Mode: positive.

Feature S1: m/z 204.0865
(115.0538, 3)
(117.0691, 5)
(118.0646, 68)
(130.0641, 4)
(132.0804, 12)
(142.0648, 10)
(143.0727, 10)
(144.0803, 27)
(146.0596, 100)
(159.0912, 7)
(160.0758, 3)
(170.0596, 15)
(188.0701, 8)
Best ion formula, uncertain: C8H14NO5+. The call may need more than this one scan. Much of the strong signal is not assigned to this ion. Retention 2.0 min.

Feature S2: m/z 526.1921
(103.0539, 5) "C8H7+"
(120.0802, 100) "C8H10N+"
(149.0594, 4) "C9H9O2+"
(166.0859, 74) "C9H12NO2+"
(301.9931, 5)
(514.8806, 4)
Best ion formula, uncertain: C24H32NO12+. (p = 0.60). Retention 2.1 min.

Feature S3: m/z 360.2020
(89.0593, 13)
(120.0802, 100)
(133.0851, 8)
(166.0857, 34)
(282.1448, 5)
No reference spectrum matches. Formula candidates: C17H30NO7+ (100% of fragment height). Assuming C17H30NO7+: assigned ions: 166.0857 C9H12NO2+, 133.0851 C6H13O3+, 89.0593 C4H9O2+. Retention 2.1 min.

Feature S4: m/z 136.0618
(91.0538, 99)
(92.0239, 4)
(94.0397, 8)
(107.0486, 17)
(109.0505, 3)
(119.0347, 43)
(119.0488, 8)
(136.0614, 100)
The ion is C5H6N5+. Retention 2.7 min.

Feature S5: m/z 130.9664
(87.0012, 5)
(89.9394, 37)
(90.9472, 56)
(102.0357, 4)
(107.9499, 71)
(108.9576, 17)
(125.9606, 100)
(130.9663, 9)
Reads as inorganic or metal-containing ion. (p = 0.80). Retention 2.6 min.

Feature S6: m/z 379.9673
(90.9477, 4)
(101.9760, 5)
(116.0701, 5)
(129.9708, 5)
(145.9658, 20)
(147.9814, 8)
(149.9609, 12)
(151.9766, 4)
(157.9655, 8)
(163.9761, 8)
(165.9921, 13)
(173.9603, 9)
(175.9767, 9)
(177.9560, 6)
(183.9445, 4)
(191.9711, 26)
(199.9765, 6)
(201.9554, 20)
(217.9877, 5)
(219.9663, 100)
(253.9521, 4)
Reads as inorganic or metal-containing ion. (p = 0.80). Retention 2.7 min.

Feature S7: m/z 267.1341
(84.0440, 15) "C4H6NO+"
(121.0643, 100) "C8H9O+"
(130.0494, 15) "C5H8NO3+"
(138.0910, 3)
[M+H]+ of C13H18N2O4; a weak lead is gamma-glutamyltyramine, NC(CCC(=O)NCCc1ccc(O)cc1)C(=O)O or something close to it. Class: Carboxylic acids and derivatives. (p = 0.52). Retention 2.0 min.
Possible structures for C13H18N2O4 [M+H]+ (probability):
gamma-glutamyltyramine, NC(CCC(=O)NCCc1ccc(O)cc1)C(=O)O: 42%
other: 58%

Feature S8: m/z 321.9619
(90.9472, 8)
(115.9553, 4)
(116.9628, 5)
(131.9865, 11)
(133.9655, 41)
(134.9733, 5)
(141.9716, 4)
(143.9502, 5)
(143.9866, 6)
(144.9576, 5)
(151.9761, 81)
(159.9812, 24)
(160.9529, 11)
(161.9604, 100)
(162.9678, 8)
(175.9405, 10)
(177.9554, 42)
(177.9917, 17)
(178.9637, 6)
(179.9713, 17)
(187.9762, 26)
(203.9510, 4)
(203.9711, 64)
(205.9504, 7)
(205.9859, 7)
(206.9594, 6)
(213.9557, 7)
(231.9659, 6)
Reads as inorganic or metal-containing ion. (p = 0.80). Retention 2.6 min.

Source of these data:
Source: Sorghum bicolor
Acquired on: Orbitrap Fusion
Strain: accession PI29
Method: HSS T3 reversed-phase LC, positive ESI, Orbitrap Fusion
Material: root
Dataset: Sorghum Root Metabolomics
